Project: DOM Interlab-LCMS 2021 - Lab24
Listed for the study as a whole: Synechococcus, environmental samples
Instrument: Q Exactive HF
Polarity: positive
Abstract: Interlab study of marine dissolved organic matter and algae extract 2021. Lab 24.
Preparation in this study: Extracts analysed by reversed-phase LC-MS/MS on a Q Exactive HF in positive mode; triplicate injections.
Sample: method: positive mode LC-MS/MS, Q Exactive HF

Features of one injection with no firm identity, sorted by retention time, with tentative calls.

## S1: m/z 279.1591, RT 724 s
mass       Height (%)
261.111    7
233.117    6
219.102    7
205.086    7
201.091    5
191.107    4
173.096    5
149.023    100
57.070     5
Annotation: Likely Dibutyl phthalate, CCCCOC(=O)c1ccccc1C(=O)OCCCC or a close isomer (C16H22O4, [M+H]+). Class: Benzene and substituted derivatives.
Fragment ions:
- 233.117 = C14H17O3+ loss of C2H6O
- 219.102 = C13H15O3+ loss of C3H8O
- 205.086 = C12H13O3+ loss of C4H10O
- 201.091 = C13H13O2+ loss of C3H10O2
- 191.107 = C12H15O2+ loss of C4H8O2
- 173.096 = C12H13O+ loss of C4H10O3
- 149.023 = C8H5O3+ loss of C8H18O
- 57.070 = C4H9+
Ranked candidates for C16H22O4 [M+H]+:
- Dibutyl phthalate, CCCCOC(=O)c1ccccc1C(=O)OCCCC, p=0.77
- Diisobutyl phthalate, CC(C)COC(=O)c1ccccc1C(=O)OCC(C)C, p=0.06
- none of these, p=0.17

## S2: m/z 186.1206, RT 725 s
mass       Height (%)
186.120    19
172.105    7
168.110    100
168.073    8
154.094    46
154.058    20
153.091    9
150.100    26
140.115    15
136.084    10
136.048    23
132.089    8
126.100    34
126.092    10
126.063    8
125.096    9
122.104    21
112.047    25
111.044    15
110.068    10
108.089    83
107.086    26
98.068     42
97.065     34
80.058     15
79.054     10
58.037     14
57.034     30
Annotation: Ion formula C10H17O3+; adduct and structure open. The selected precursor is its M+1 isotope peak.

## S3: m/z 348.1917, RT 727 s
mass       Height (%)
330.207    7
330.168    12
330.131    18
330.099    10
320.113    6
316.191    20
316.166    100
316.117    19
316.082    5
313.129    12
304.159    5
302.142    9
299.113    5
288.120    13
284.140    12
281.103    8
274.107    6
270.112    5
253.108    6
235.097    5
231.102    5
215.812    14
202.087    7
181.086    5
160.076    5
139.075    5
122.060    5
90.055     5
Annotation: Reads as metal adduct ion.

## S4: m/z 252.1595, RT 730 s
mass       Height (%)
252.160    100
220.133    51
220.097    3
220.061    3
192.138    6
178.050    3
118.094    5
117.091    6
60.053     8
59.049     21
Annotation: C14H22NO3+; most likely C14H21NO3 as [M+H]+. No structure assigned.
Fragment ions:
- 252.160 = precursor
- 220.133 = C13H18NO2+ loss of CH4O
- 192.138 = C12H18NO+ loss of C2H4O2
- 117.091 = C6H13O2+ loss of C8H9NO
- 59.049 = C3H7O+ loss of C11H15NO2

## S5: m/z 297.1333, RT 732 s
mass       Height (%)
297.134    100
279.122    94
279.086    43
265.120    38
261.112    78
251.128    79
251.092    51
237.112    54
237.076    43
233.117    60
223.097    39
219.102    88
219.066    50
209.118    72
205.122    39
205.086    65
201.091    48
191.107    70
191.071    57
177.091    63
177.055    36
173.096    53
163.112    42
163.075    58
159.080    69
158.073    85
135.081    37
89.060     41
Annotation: C15H21O6+; most likely C15H20O6 as [M+H]+. No structure assigned.
Fragment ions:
- 297.134 = precursor
- 261.112 = C15H17O4+ loss of 2 H2O
- 251.128 = C14H19O4+ loss of CH2O2
- 251.092 = C13H15O5+ loss of C2H6O
- 237.112 = C13H17O4+ loss of C2H4O2
- 237.076 = C12H13O5+ loss of C3H8O
- 233.117 = C14H17O3+ loss of CH2O2 + H2O
- 223.097 = C12H15O4+ loss of C3H6O2
- 219.102 = C13H15O3+ loss of C2H6O3
- 219.066 = C12H11O4+ loss of C3H10O2
- 209.118 = C12H17O3+ loss of C3H4O3
- 205.122 = C13H17O2+ loss of C2H4O4
- 205.086 = C12H13O3+ loss of C3H8O3
- 201.091 = C13H13O2+ loss of C2H8O4
- 191.107 = C12H15O2+ loss of C3H6O4
- 191.071 = C11H11O3+ loss of C4H10O3
- 177.091 = C11H13O2+ loss of C4H8O4
- 177.055 = C10H9O3+ loss of C5H12O3
- 173.096 = C12H13O+ loss of C3H8O5
- 163.112 = C11H15O+ loss of C4H6O5
- 163.075 = C10H11O2+ loss of C5H10O4
- 159.080 = C11H11O+ loss of C4H10O5
- 158.073 = C11H10O+•
- 135.081 = C9H11O+ loss of C6H10O5
- 89.060 = C4H9O2+

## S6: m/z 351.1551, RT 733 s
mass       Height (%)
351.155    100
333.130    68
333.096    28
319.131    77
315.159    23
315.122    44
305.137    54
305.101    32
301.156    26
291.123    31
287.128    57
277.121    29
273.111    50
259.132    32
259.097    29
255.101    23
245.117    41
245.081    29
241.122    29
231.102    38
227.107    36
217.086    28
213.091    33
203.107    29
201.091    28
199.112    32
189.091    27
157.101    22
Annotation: Best ion formula, uncertain: C17H23N2O6+. The call may need more than this one scan.
Fragment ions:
- 351.155 = precursor
- 291.123 = C16H19O5+ loss of CH4N2O
- 259.132 = C16H19O3+ loss of CH4N2O3
- 259.097 = C15H15O4+ loss of C2H8N2O2
- 255.101 = C16H15O3+ loss of CH8N2O3
- 245.117 = C15H17O3+ loss of C2H6N2O3
- 245.081 = C14H13O4+ loss of C3H10N2O2
- 241.122 = C16H17O2+ loss of CH6N2O4
- 231.102 = C14H15O3+ loss of C3H8N2O3
- 227.107 = C15H15O2+ loss of C2H8N2O4
- 217.086 = C13H13O3+ loss of C4H10N2O3
- 213.091 = C14H13O2+ loss of C3H10N2O4
- 203.107 = C13H15O2+ loss of C4H8N2O4
- 201.091 = C13H13O2+ loss of C4H10N2O4
- 199.112 = C14H15O+ loss of C3H8N2O5
- 189.091 = C12H13O2+ loss of C5H10N2O4
- 157.101 = C12H13+ loss of C5H10N2O6

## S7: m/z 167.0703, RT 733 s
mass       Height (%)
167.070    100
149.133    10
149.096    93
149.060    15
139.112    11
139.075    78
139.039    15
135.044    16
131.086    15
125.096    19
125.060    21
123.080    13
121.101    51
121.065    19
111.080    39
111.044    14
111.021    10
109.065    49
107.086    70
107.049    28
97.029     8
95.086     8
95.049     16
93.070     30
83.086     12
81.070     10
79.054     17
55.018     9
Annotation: C9H11O3+; most likely C9H10O3 as [M+H]+. No structure assigned.
Fragment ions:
- 167.070 = precursor
- 149.060 = C9H9O2+ loss of H2O
- 139.075 = C8H11O2+ loss of CO
- 139.039 = C7H7O3+ loss of C2H4
- 135.044 = C8H7O2+ loss of CH4O
- 125.060 = C7H9O2+ loss of C2H2O
- 123.080 = C8H11O+ loss of CO2
- 121.065 = C8H9O+ loss of CH2O2
- 111.080 = C7H11O+ loss of C2O2
- 111.044 = C6H7O2+ loss of C3H4O
- 109.065 = C7H9O+ loss of C2H2O2
- 107.049 = C7H7O+ loss of C2H4O2
- 97.029 = C5H5O2+ loss of C4H6O
- 95.086 = C7H11+ loss of C2O3
- 95.049 = C6H7O+ loss of C3H4O2
- 93.070 = C7H9+ loss of C2H2O3
- 83.086 = C6H11+ loss of C3O3
- 81.070 = C6H9+ loss of C3H2O3
- 79.054 = C6H7+ loss of C3H4O3
- 55.018 = C3H3O+ loss of C6H8O2
Ranked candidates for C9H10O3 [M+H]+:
- 3-phenyllactic acid, O=C(O)C(O)Cc1ccccc1, p=0.05
- COC(C(=O)O)c1ccccc1, p=0.05
- none of these, p=0.90

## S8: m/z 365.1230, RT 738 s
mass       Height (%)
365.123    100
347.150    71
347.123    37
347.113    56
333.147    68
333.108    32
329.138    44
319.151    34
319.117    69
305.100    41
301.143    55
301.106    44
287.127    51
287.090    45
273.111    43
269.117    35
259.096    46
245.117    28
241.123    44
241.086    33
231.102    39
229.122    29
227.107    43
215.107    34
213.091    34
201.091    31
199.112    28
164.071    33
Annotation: Ion formula C18H21O8+; adduct and structure open.
Fragment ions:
- 365.123 = precursor
- 347.113 = C18H19O7+ loss of H2O
- 269.117 = C17H17O3+ loss of CH4O5
- 259.096 = C15H15O4+ loss of C3H6O4
- 245.117 = C15H17O3+ loss of C3H4O5
- 241.123 = C16H17O2+ loss of C2H4O6
- 241.086 = C15H13O3+ loss of C3H8O5
- 231.102 = C14H15O3+ loss of C4H6O5
- 229.122 = C15H17O2+ loss of C3H4O6
- 227.107 = C15H15O2+ loss of C3H6O6
- 215.107 = C14H15O2+ loss of C4H6O6
- 213.091 = C14H13O2+ loss of C4H8O6
- 201.091 = C13H13O2+ loss of C5H8O6
- 199.112 = C14H15O+ loss of C4H6O7

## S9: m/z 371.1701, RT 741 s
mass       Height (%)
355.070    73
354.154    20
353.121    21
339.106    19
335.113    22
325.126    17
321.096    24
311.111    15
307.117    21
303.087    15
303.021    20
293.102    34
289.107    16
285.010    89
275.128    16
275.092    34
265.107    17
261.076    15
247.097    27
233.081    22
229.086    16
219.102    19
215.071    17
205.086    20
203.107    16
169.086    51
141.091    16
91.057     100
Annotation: Reads as siloxane background ion.

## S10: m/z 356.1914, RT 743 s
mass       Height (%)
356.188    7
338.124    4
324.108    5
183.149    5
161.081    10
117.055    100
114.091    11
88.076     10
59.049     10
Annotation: [M+NH4]+ of C14H26O9; a weak lead is COC(=O)COCCOCCOCCOCCOCC(=O)OC or something close to it. Class: Carboxylic acids and derivatives.
Fragment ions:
- 356.188 = precursor
- 161.081 = C7H13O4+ loss of C7H17NO5
- 117.055 = C5H9O3+
- 59.049 = C3H7O+
Ranked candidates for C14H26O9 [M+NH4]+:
- COC(=O)COCCOCCOCCOCCOCC(=O)OC, p=0.07
- O=C(O)CCOCCOCCOCCOCCOCCC(=O)O, p=0.05
- none of these, p=0.88

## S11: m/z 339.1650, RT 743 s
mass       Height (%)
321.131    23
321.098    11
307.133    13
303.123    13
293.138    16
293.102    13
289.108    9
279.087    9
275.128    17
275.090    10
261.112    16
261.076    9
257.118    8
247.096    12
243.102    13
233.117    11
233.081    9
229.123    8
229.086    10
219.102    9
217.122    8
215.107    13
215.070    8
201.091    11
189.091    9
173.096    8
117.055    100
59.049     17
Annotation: Ion formula C14H27O9+; adduct and structure open. This ion alone may not settle the call. Much of the strong signal is not assigned to this ion.

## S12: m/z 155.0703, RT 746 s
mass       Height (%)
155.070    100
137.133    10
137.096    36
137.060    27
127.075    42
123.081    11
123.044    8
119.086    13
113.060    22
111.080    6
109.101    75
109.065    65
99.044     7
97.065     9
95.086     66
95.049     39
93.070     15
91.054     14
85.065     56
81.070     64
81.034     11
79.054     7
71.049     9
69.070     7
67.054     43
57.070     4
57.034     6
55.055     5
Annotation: C8H11O3+; most likely C8H10O3 as [M+H]+. No structure assigned.
Fragment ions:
- 155.070 = precursor
- 137.060 = C8H9O2+ loss of H2O
- 127.075 = C7H11O2+ loss of CO
- 123.044 = C7H7O2+ loss of CH4O
- 113.060 = C6H9O2+ loss of C2H2O
- 111.080 = C7H11O+ loss of CO2
- 109.065 = C7H9O+ loss of CH2O2
- 99.044 = C5H7O2+ loss of C3H4O
- 97.065 = C6H9O+ loss of C2H2O2
- 95.049 = C6H7O+ loss of C2H4O2
- 93.070 = C7H9+ loss of CH2O3
- 91.054 = C7H7+ loss of CH2O2 + H2O
- 85.065 = C5H9O+ loss of C3H2O2
- 81.070 = C6H9+ loss of C2H2O3
- 81.034 = C5H5O+ loss of C3H6O2
- 79.054 = C6H7+ loss of C2H4O3
- 71.049 = C4H7O+ loss of C4H4O2
- 69.070 = C5H9+ loss of C3H2O3
- 67.054 = C5H7+ loss of C3H4O3
- 57.070 = C4H9+ loss of C4H2O3
- 57.034 = C3H5O+ loss of C5H6O2
- 55.055 = C4H7+ loss of C4H4O3

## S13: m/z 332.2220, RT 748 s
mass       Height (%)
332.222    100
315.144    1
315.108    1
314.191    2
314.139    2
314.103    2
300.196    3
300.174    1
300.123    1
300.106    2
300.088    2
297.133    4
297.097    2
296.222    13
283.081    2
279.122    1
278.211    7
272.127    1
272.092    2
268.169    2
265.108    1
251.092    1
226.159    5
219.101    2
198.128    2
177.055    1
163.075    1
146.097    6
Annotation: Best ion formula, uncertain: C20H30NO3+.

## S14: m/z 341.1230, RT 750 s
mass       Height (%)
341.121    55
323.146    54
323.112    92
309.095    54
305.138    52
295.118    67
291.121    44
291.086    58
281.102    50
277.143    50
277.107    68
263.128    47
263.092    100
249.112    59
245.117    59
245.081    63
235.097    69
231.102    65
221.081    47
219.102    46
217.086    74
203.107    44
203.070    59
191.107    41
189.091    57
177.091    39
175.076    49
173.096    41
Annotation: C16H21O8+; most likely C16H20O8 as [M+H]+. No structure assigned.
Fragment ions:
- 341.121 = precursor
- 295.118 = C15H19O6+ loss of CH2O2
- 291.086 = C15H15O6+ loss of CH6O2
- 281.102 = C14H17O6+ loss of C2H4O2
- 277.107 = C15H17O5+ loss of CH2O2 + H2O
- 263.128 = C15H19O4+ loss of CH2O4
- 263.092 = C14H15O5+ loss of C2H6O3
- 249.112 = C14H17O4+ loss of C2H4O4
- 245.117 = C15H17O3+ loss of CH4O5
- 245.081 = C14H13O4+ loss of C2H8O4
- 235.097 = C13H15O4+ loss of C3H6O4
- 231.102 = C14H15O3+ loss of C2H6O5
- 221.081 = C12H13O4+ loss of C4H8O4
- 219.102 = C13H15O3+ loss of C3H6O5
- 217.086 = C13H13O3+ loss of C3H8O5
- 203.107 = C13H15O2+ loss of C3H6O6
- 203.070 = C12H11O3+ loss of C4H10O5
- 191.107 = C12H15O2+ loss of C4H6O6
- 189.091 = C12H13O2+ loss of C4H8O6
- 177.091 = C11H13O2+ loss of C5H8O6
- 175.076 = C11H11O2+ loss of C5H10O6
- 173.096 = C12H13O+ loss of C4H8O7

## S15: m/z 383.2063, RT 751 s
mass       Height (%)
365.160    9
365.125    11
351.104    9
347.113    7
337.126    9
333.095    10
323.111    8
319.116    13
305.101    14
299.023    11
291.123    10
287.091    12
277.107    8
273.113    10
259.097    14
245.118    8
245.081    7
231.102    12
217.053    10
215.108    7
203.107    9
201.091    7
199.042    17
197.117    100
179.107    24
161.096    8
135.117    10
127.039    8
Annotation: Best ion formula, uncertain: C20H31O7+. The call may need more than this one scan.
Fragment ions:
- 203.107 = C13H15O2+ loss of C7H16O5
- 201.091 = C13H13O2+ loss of C7H18O5
- 197.117 = C11H17O3+ loss of C9H14O4
- 179.107 = C11H15O2+
- 161.096 = C11H13O+
- 135.117 = C10H15+
- 127.039 = C6H7O3+

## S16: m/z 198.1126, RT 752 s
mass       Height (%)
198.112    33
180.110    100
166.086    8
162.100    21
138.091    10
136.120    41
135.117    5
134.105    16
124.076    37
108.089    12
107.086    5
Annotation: Precursor loses C2H4O2 to 138.091. Fragments with one fitting formula: 166.086 C9H12NO2+, 138.091 C8H12NO+, 124.076 C7H10NO+, 107.086 C8H11+. No formula scored well. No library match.

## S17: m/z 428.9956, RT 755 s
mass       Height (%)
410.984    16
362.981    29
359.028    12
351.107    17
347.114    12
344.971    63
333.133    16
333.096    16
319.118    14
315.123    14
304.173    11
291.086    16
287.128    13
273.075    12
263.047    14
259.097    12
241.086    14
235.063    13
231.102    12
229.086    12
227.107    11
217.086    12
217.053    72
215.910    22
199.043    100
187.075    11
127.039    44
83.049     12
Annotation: Precursor loses H2O to 410.984. Fragments with one fitting formula: 127.039 C6H7O3+, 83.049 C5H7O+. No formula scored well. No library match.

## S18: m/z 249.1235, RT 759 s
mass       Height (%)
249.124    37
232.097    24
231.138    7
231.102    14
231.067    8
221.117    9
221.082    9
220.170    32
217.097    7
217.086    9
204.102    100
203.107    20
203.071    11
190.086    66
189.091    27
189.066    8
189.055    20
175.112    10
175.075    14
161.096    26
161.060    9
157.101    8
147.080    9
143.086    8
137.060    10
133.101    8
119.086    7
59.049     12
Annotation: Best ion formula, uncertain: C13H17N2O3+. The call may need more than this one scan.
Fragment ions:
- 249.124 = precursor
- 232.097 = C13H14NO3+ loss of NH3
- 217.097 = C12H13N2O2+ loss of CH4O
- 204.102 = C12H14NO2+ loss of CH3NO
- 203.071 = C12H11O3+ loss of CH6N2
- 190.086 = C11H12NO2+ loss of C2H5NO
- 189.091 = C12H13O2+ loss of CH4N2O
- 189.066 = C10H9N2O2+ loss of C3H8O
- 189.055 = C11H9O3+ loss of C2H8N2
- 175.112 = C12H15O+ loss of CH2N2O2
- 175.075 = C11H11O2+ loss of C2H6N2O
- 161.096 = C11H13O+ loss of C2H4N2O2
- 161.060 = C10H9O2+ loss of C3H8N2O
- 157.101 = C12H13+ loss of CH4N2O3
- 147.080 = C10H11O+ loss of C3H6N2O2
- 143.086 = C11H11+ loss of C2H6N2O3
- 137.060 = C8H9O2+ loss of C5H8N2O
- 133.101 = C10H13+ loss of C3H4N2O3
- 119.086 = C9H11+ loss of C4H6N2O3
- 59.049 = C3H7O+ loss of C10H10N2O2

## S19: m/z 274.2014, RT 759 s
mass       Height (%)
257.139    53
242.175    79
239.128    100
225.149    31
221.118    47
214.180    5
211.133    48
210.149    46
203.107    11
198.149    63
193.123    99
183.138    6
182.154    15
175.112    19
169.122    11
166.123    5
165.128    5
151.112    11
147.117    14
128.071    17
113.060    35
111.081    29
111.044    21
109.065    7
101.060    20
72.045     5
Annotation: C14H28NO4+; most likely C14H27NO4 as [M+H]+. No structure assigned.
Fragment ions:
- 242.175 = C13H24NO3+ loss of CH4O
- 225.149 = C13H21O3+ loss of CH7NO
- 214.180 = C12H24NO2+ loss of C2H4O2
- 211.133 = C12H19O3+ loss of C2H9NO
- 210.149 = C12H20NO2+ loss of C2H8O2
- 198.149 = C11H20NO2+ loss of C3H8O2
- 193.123 = C12H17O2+ loss of C2H11NO2
- 183.138 = C11H19O2+ loss of C3H9NO2
- 182.154 = C11H20NO+ loss of C3H8O3
- 175.112 = C12H15O+ loss of C2H13NO3
- 169.122 = C10H17O2+ loss of C4H11NO2
- 165.128 = C11H17O+ loss of C3H11NO3
- 147.117 = C11H15+ loss of C3H13NO4
- 128.071 = C6H10NO2+ loss of C8H18O2
- 113.060 = C6H9O2+ loss of C8H19NO2
- 111.081 = C7H11O+ loss of C7H17NO3
- 111.044 = C6H7O2+ loss of C8H21NO2
- 109.065 = C7H9O+ loss of C7H19NO3
- 101.060 = C5H9O2+ loss of C9H19NO2
- 72.045 = C3H6NO+
